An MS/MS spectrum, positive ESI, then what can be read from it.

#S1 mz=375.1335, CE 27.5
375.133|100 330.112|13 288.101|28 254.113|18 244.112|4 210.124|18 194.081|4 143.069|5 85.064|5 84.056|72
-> Neutral losses: CH3NO to 330.112. Formula candidates: C14H23N4O6S+ (score 0.18, explains 95%).

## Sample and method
Study organism: Selaginella moellendorffii
Instrument: Q Exactive
Project: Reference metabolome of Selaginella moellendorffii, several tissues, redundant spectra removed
